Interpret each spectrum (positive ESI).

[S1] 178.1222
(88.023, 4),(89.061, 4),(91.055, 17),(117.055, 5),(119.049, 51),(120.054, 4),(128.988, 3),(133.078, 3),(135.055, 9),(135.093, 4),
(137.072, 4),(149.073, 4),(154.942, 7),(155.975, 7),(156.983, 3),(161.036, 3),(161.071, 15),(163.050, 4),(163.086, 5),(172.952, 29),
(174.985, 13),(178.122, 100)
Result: Ion formula C11H16NO+; adduct and structure open. RT 0.7 min.

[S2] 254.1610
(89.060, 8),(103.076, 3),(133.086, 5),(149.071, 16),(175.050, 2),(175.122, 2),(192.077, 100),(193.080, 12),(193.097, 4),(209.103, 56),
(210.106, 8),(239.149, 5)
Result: Precursor loses C2H7N to 209.103. Fragments with one fitting formula: 89.060 C4H9O2+. No formula scored well. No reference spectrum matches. RT 0.7 min.

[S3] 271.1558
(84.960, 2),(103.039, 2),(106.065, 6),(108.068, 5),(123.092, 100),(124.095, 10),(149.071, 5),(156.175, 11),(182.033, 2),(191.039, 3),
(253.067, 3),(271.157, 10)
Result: Best ion formula, uncertain: C15H19N4O+. Estimated probability 0.70. RT 0.7 min.
Assigned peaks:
271.157 C15H19N4O+ precursor
149.071 C8H9N2O+
123.092 C7H11N2+
106.065 C7H8N+
Structure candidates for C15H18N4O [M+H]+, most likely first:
1,3-bis(5-amino-2-methylphenyl)urea, Cc1ccc(N)cc1NC(=O)Nc1cc(N)ccc1C: 45%
1,3-bis(3-amino-4-methylphenyl)urea, Cc1ccc(NC(=O)Nc2ccc(C)c(N)c2)cc1N: 5%
1,3-bis(3-amino-2-methylphenyl)urea, Cc1c(N)cccc1NC(=O)Nc1cccc(N)c1C: 3%
not listed: 47%

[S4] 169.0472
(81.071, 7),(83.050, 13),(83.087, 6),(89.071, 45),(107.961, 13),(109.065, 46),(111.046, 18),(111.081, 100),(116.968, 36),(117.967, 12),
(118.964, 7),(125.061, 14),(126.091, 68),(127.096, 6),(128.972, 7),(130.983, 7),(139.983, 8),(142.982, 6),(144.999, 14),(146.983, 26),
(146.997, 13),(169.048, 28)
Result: Best ion formula, uncertain: C6H10NaO4+. A better scan would help confirm this. Much of the strong signal is not assigned to this ion. RT 0.7 min.

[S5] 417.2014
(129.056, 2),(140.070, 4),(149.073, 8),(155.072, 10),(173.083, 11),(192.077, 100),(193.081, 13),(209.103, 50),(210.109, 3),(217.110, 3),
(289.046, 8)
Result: Best ion formula, uncertain: C18H25N8O4+. This ion alone may not settle the call. Estimated probability 0.64. RT 0.7 min.
Assigned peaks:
289.046 C9H5N8O4+
209.103 C9H13N4O2+
192.077 C9H10N3O2+
149.073 C8H9N2O+

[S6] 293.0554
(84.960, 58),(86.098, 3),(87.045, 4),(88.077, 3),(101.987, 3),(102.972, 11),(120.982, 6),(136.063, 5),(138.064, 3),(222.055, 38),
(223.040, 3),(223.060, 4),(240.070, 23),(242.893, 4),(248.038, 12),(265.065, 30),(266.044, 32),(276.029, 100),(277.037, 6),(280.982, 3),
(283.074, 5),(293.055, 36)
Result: Reads as iron adduct ion (FeC10H18N2O3Na+). Estimated probability 0.80. RT 0.8 min.

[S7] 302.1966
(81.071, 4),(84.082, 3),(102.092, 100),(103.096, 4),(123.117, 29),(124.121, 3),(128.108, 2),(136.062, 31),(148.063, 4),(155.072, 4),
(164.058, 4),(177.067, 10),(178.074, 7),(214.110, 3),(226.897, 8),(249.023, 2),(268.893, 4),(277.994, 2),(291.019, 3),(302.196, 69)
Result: [M+H]+ of C15H27NO5; best candidate, uncertain: CC1(C)CC(OC(=O)CCC(=O)O)CC(C)(C)N1CCO. Estimated probability 0.61. RT 0.8 min.
Assigned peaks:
302.196 C15H28NO5+ precursor
136.062 C4H10NO4+
123.117 C9H15+
102.092 C5H12NO+
Structure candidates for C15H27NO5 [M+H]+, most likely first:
CC1(C)CC(OC(=O)CCC(=O)O)CC(C)(C)N1CCO: 61%
CC1(C)CC(O)CC(C)(C)N1CCOC(=O)CCC(=O)O: 5%
CCON1C(C)(C)CC(OC(=O)CCC(=O)O)CC1(C)C: 4%
CC(O)N1C(C)(C)CC(OC(=O)CCC(=O)O)CC1(C)C: 3%
not listed: 27%

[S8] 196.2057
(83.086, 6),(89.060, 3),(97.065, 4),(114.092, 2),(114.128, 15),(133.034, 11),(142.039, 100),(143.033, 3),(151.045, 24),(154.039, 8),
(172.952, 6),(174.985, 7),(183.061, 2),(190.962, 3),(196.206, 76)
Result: Best ion formula, uncertain: C13H26N+. A better scan would help confirm this. Much of the strong signal is not assigned to this ion. RT 0.8 min.

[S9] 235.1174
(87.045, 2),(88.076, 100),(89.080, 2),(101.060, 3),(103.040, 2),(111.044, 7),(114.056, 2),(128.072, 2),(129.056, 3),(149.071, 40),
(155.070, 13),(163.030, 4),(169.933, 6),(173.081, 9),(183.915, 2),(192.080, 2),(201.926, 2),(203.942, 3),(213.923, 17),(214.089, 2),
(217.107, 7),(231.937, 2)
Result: Best ion formula, uncertain: C10H19O6+. Much of the strong signal is not assigned to this ion. RT 0.8 min.

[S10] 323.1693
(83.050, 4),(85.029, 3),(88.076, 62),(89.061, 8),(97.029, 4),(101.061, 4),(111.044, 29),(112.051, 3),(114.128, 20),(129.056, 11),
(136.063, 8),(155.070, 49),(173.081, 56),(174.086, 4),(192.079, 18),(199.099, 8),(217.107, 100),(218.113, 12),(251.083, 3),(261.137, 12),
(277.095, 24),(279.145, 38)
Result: Best ion formula, uncertain: C14H27O8+. Estimated probability 0.89. RT 0.8 min.
Assigned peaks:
279.145 C12H23O7+
261.137 C12H21O6+
217.107 C10H17O5+
173.081 C8H13O4+
129.056 C6H9O3+
111.044 C6H7O2+
101.061 C5H9O2+
89.061 C4H9O2+

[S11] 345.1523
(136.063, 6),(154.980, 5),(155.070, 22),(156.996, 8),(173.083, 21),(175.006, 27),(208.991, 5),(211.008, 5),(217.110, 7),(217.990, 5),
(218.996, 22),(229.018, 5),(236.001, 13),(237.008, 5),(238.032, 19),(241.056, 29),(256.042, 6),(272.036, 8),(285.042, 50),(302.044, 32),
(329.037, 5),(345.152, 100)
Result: Best ion formula, uncertain: C14H26NaO8+. This ion alone may not settle the call. Much of the strong signal is not assigned to this ion. RT 0.8 min.

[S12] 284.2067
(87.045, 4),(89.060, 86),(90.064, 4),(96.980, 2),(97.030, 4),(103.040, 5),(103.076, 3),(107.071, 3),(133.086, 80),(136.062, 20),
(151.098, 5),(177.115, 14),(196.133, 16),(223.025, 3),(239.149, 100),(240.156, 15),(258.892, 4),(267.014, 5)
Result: [M+NH4]+ of C12H26O6; best candidate, uncertain: 3,6,9,12,15-Pentaoxaheptadecan-1-ol, CCOCCOCCOCCOCCOCCO. Likely class: Organooxygen compounds. Estimated probability 0.53. RT 0.9 min.
Assigned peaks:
239.149 C10H23O6+
196.133 C11H18NO2+
151.098 C6H15O4+
103.040 C4H7O3+
89.060 C4H9O2+
Structure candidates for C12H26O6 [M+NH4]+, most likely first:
3,6,9,12,15-Pentaoxaheptadecan-1-ol, CCOCCOCCOCCOCCOCCO: 53%
not listed: 47%

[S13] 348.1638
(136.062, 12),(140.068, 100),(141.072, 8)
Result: Tentative formulas, best first: C13H27NNaO8+ 0.09. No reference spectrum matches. RT 0.9 min.

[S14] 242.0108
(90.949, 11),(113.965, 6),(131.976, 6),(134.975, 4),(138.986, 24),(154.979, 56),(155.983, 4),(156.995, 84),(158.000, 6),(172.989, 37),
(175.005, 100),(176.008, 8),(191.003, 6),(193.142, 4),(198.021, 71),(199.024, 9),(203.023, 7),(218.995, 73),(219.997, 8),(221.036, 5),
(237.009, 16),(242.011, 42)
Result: Reads as iron adduct ion (FeC8H12NO4+). Estimated probability 0.91. RT 0.9 min.

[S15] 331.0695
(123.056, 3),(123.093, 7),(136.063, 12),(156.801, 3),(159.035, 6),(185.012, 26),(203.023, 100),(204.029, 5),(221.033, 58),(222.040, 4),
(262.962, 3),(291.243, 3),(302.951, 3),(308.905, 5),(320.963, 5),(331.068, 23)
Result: Precursor loses C6H10O4 to 185.012. Fragments with one fitting formula: 123.093 C7H11N2+. Tentative formulas, best first: C12H16N2O7P+ 0.28. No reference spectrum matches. RT 0.9 min.

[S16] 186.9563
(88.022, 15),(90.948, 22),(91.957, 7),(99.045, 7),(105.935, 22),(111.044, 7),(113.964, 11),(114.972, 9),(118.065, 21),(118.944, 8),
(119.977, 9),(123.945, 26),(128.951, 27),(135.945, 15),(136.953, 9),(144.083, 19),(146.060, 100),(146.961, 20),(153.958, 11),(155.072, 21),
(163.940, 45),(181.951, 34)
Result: Reads as inorganic or metal-containing ion. Estimated probability 0.80. RT 0.9 min.

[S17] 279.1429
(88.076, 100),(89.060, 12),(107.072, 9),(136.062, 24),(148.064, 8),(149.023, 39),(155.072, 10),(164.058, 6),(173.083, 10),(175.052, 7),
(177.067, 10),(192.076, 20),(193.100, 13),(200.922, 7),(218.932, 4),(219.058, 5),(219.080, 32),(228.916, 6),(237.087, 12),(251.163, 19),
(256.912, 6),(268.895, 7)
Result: Likely formula C13H18N4O3 ([M+H]+, ion C13H19N4O3+). Estimated probability 0.86. RT 0.9 min.
Assigned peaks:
192.076 C9H10N3O2+
177.067 C9H9N2O2+
175.052 C9H7N2O2+
173.083 C9H9N4+
149.023 C8H5O3+
107.072 C4H11O3+
88.076 C4H10NO+

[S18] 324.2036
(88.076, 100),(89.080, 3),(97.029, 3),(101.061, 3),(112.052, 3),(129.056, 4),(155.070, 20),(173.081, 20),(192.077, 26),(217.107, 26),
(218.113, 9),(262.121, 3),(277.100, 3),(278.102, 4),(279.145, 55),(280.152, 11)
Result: Precursor loses C2H7N to 279.145. Fragments with one fitting formula: 88.076 C4H10NO+. Tentative formulas, best first: C14H30NO7+ 0.13. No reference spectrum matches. RT 1.0 min.

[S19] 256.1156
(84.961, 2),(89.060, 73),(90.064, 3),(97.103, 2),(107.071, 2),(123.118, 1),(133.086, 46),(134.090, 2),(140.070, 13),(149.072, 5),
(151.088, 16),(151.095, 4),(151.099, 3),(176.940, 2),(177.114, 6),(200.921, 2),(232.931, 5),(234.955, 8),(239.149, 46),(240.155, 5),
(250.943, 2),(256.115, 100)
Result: Likely formula C10H19NO5 ([M+Na]+, ion C10H19NNaO5+). A better scan would help confirm this. Estimated probability 0.85. RT 1.0 min.
Assigned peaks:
256.115 C10H19NNaO5+ precursor
177.114 C8H17O4+
151.095 C6H15O4+
89.060 C4H9O2+

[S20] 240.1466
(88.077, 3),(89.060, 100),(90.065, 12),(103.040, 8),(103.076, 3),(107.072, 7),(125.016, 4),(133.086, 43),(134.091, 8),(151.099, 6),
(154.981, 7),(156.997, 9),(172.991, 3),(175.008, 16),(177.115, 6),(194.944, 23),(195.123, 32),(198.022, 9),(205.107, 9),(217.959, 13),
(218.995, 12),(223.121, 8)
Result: Likely formula C9H18O6 ([M+NH4]+, ion C9H22NO6+). A better scan would help confirm this. Estimated probability 0.79. RT 1.0 min.
Assigned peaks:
205.107 C9H17O5+
195.123 C8H19O5+
177.115 C8H17O4+
107.072 C4H11O3+
103.040 C4H7O3+
89.060 C4H9O2+
Structure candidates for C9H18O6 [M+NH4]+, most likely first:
2-[2-[2-(2-hydroxyethoxy)ethoxy]ethoxy]ethyl formate, O=COCCOCCOCCOCCO: 37%
not listed: 63%

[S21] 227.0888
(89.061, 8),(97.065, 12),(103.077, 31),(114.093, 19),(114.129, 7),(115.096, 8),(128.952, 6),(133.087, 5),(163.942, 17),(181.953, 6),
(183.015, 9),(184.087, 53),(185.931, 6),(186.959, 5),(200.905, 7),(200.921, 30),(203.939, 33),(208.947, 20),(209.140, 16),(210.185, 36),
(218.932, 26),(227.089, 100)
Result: Reads as inorganic or metal-containing ion. A better scan would help confirm this. Estimated probability 0.78. RT 1.0 min.

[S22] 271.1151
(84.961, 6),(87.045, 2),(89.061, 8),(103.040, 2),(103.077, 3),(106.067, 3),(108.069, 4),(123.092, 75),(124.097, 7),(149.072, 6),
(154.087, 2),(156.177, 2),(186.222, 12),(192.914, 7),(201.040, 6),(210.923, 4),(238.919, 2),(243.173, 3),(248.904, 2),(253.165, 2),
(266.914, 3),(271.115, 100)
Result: Ion formula C11H20NaO6+; adduct and structure open. This ion alone may not settle the call. RT 1.0 min.

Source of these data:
Sample origin: Homo sapiens
Mass spectrometer: Q Exactive
Study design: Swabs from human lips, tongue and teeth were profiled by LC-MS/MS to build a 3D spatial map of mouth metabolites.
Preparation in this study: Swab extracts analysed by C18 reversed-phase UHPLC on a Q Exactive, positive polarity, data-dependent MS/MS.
Method: C18 RP-UHPLC, Q Exactive, positive mode
Material: mouth swab
Project: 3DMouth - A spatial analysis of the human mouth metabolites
Tags: Human, Swab, Mouth, Teeth
